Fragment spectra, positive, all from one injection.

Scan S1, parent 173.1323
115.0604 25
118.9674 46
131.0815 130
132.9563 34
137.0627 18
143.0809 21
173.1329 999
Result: Composition C13H17+; not identified further. May be an in-source fragment. tR 5.4 min.

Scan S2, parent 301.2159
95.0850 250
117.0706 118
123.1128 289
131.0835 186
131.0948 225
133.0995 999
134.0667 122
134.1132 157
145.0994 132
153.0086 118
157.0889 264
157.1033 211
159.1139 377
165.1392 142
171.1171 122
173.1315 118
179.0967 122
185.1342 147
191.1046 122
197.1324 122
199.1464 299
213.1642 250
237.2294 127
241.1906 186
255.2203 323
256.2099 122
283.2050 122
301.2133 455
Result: Composition C20H29O2+; not identified further. Some main peaks are unassigned, so the spectrum may be mixed. tR 4.2 min.

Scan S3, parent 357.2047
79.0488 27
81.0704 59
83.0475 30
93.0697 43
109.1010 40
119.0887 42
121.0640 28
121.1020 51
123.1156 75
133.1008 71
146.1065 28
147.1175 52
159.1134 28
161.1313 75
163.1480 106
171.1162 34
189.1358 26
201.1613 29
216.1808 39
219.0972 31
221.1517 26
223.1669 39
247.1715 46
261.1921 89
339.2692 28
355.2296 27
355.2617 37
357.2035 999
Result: Ion formula probably C20H30NaO4+. This scan alone may not settle the call. tR 3.8 min.

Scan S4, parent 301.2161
109.1021 66 C8H13+
117.0674 140
129.0691 46 C10H9+
131.0859 69 C10H11+
133.1000 518
143.0867 59
145.0999 70
147.1159 112 C11H15+
156.0896 36
159.1157 600
160.1189 69
171.1173 58 C13H15+
173.1321 999 C13H17+
174.1320 143
185.1329 173 C14H17+
199.1462 39
213.1642 69 C16H21+ (loss of C4H8O2)
223.1418 46
225.1565 41
239.1771 52
240.1808 38
241.1579 68 C17H21O+ (loss of C3H8O)
255.2098 832 C19H27+ (loss of CH2O2)
256.2156 181
265.1953 105 C20H25+ (loss of 2 H2O)
283.2065 85 C20H27O+ (loss of H2O)
285.1815 70
301.2154 878 precursor
Result: Composition C20H29O2+; not identified further. This scan alone may not settle the call. Estimated probability 0.98. tR 5.4 min.

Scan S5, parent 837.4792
133.0997 110
147.1168 81 C11H15+
159.1159 67 C12H15+
173.1320 185 C13H17+
185.1274 45
187.1124 58 C13H15O+
199.1471 45 C15H19+
211.1512 45
245.1530 114 C16H21O2+
255.2101 100 C19H27+
257.1525 109 C17H21O2+
257.2272 71 C19H29+
273.1465 87
281.2270 166 C21H29+
285.1534 68 C11H25O8+
309.2249 91
327.2320 718 C22H31O2+
328.2335 189
337.2141 165
338.2210 65
355.2275 999 C23H31O3+
356.2319 267
373.2386 490 C23H33O4+
374.2400 151
401.2357 193
402.2320 59
414.2735 64
419.2415 165 C24H35O6+
Result: Ion C48H69O12+, likely [2M+H]+ of C24H34O6; structure open. Another ion of the same compound would help confirm this. Estimated probability 0.71. tR 3.9 min.

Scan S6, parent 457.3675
81.0707 156 C6H9+
95.0848 459 C7H11+
107.0864 161 C8H11+
109.1014 135 C8H13+
121.0998 228
135.1160 278 C10H15+
147.1159 183 C11H15+
149.1311 187
159.1164 151 C12H15+
163.1492 164
173.1334 148 C13H17+
175.1476 198 C13H19+
177.1636 226 C13H21+
189.1646 210 C14H21+
193.1578 151 C13H21O+
195.1734 152 C13H23O+
201.1628 141 C15H21+
207.1739 162 C14H23O+
219.1741 185 C15H23O+
221.1902 150 C15H25O+
245.1880 200
263.2003 478 C17H27O2+
381.3188 168
421.3436 397
422.3502 210
439.3557 453 C30H47O2+ (loss of H2O)
440.3611 167
457.3678 999 precursor
Result: Composition C30H49O3+; not identified further. This scan alone may not settle the call. Estimated probability 0.98. tR 4.7 min.
Possible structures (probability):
  Soyasapogenol A, CC1(C)CC2C3=CCC4C5(C)CCC(O)C(C)(CO)C5CCC4(C)C3(C)CCC2(C)C(O)C1O as [M+H-H2O]+ 7%
  Soyasapogenol E, CC1(C)CC(=O)C2(C)CCC3(C)C(=CCC4C5(C)CCC(O)C(C)(CO)C5CCC43C)C2C1 as [M+H]+ 3%
  16-Deoxysaikogenin F, CC1(C)CCC23CCC4(C)C5(C)CCC6C(C)(CO)C(O)CCC6(C)C5C=CC4(OC2)C3C1 as [M+H]+ 3%
  something else 87%

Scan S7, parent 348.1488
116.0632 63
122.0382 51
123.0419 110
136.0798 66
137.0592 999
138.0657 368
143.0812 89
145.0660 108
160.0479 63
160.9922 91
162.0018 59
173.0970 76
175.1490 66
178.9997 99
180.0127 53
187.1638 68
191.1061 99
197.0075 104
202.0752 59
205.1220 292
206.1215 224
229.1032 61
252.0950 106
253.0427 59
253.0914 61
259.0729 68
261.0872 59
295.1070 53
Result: Low-mass fragments fit 143.0812 C6H11N2O2+, 138.0657 C6H8N3O+. No formula scored well. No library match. tR 4.1 min.

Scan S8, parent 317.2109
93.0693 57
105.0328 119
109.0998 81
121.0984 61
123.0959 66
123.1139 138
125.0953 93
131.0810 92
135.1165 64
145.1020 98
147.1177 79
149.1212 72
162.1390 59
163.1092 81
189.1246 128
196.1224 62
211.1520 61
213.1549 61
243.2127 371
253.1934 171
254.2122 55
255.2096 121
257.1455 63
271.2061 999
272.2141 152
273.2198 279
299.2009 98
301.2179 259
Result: Composition C20H29O3+; not identified further. tR 5.0 min.

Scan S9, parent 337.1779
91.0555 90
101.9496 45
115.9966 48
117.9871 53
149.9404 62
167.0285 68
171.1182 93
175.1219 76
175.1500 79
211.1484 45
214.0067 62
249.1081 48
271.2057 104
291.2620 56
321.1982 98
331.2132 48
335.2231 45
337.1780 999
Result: Composition C20H26NaO3+; not identified further. Another ion of the same compound would help confirm this. tR 4.5 min.

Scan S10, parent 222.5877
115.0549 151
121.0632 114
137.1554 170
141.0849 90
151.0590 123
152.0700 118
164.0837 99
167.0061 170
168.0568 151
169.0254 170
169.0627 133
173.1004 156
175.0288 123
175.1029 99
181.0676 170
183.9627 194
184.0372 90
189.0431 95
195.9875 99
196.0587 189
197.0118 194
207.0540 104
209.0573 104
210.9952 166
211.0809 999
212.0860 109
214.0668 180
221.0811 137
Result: No formula scored well. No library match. tR 4.1 min.

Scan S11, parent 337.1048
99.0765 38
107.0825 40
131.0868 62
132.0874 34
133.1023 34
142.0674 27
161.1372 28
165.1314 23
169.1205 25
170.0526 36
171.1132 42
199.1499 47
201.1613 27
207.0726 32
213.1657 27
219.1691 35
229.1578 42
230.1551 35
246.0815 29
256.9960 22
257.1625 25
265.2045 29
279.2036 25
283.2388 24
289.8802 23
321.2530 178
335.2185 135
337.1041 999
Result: Composition C18H18NaO5+; not identified further. Another ion of the same compound would help confirm this. tR 4.2 min.

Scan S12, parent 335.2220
89.0585 483
93.0685 62
105.0705 66 C8H9+
120.0901 44
121.0986 57
123.1202 40
130.0815 27
133.0654 27
133.1048 40
145.1027 60
155.0840 27
157.1031 29
167.1088 77
197.1353 35
199.1521 47
201.1630 999 C15H21+
202.1705 199
212.1528 27
245.1502 45
247.1699 269 C16H23O2+ (loss of C4H8O2)
248.1674 96
271.2077 228
272.2010 39
287.1947 40
289.2133 53
299.2029 71
317.2146 34
335.2181 182 precursor
Result: Composition C20H31O4+; not identified further. This scan alone may not settle the call. Estimated probability 0.94. tR 3.8 min.

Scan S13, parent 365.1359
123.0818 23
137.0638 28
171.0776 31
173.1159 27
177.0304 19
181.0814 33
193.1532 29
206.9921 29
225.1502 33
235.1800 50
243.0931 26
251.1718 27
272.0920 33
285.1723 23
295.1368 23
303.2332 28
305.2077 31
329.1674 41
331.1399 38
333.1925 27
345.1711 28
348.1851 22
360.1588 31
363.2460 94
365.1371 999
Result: Composition C20H22NaO5+; not identified further. Another ion of the same compound would help confirm this. tR 4.9 min.

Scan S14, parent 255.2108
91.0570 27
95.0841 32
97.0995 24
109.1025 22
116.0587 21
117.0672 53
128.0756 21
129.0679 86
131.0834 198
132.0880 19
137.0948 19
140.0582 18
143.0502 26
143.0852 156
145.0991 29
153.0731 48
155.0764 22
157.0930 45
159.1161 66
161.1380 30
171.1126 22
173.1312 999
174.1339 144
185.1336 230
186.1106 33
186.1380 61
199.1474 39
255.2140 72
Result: Ion formula probably C19H27+. May be an in-source fragment. tR 5.4 min.

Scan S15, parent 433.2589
116.0601 34
129.0707 38
135.1142 53
159.1155 40
173.1292 45
197.1344 34
211.1444 34
219.1343 41
255.2134 35
309.2251 52
327.2341 383
328.2372 160
337.2142 48
355.2267 709 C23H31O3+ (loss of C2H6O3)
356.2336 123 C23H32O3+•
373.2375 989 C23H33O4+ (loss of C2H4O2)
374.2390 246
375.2508 49
383.2236 93
387.2534 62 C24H35O4+ (loss of CH2O2)
397.3129 38
401.2321 999 C24H33O5+ (loss of CH4O)
402.2379 230
403.2361 35
415.2477 219 C25H35O5+ (loss of H2O)
416.2534 76
419.2432 37
433.2592 76 precursor
Result: Ion C25H37O6+, likely [M+H]+ of C25H36O6; structure open. This scan alone may not settle the call. Estimated probability 0.76. tR 4.3 min.

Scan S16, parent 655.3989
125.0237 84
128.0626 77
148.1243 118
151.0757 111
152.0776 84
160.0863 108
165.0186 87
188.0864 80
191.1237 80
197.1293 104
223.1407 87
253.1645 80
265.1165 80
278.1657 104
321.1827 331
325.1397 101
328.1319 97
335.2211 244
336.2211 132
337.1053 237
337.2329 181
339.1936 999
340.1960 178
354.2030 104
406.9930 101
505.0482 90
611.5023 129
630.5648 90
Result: Low-mass fragments fit 160.0863 C9H10N3+, 151.0757 C9H11O2+, 125.0237 C6H5O3+. No formula scored well. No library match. tR 4.3 min.

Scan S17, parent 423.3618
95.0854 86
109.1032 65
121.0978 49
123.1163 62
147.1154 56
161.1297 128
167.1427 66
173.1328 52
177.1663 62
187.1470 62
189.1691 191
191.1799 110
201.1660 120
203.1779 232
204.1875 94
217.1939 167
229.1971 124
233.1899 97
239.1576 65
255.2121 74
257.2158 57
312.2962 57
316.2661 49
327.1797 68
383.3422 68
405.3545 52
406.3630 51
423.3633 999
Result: Ion formula probably C30H47O+. tR 5.6 min.

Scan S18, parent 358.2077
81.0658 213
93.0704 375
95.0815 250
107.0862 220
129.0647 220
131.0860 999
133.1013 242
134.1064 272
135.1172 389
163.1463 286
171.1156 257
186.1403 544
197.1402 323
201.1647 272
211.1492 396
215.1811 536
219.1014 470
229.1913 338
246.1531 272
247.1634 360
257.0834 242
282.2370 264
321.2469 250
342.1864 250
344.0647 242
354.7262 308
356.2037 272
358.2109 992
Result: Low-mass fragments fit 135.1172 C10H15+, 133.1013 C10H13+, 131.0860 C10H11+, 93.0704 C7H9+. No formula scored well. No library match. tR 3.9 min.

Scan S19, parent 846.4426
83.0518 16
85.0287 32
107.0844 34
119.0847 521 C9H11+
120.0883 71
129.0554 59 C6H9O3+
133.0643 18
135.0806 236 C9H11O+
136.0831 44
147.0647 15
151.0426 12
210.9222 14
225.9383 12
245.9405 21
246.9192 22
281.1367 74
282.1404 17
303.1186 12
415.2144 433 C27H29NO3+•
416.2148 158 C31H28O+•
432.2369 28
433.2863 14
434.1873 12
437.1931 999
438.1984 137
439.2078 16
675.9897 13
808.0021 57
Result: Ion formula probably C48H64NO12+. Another ion of the same compound would help confirm this. Estimated probability 0.77. tR 4.0 min.
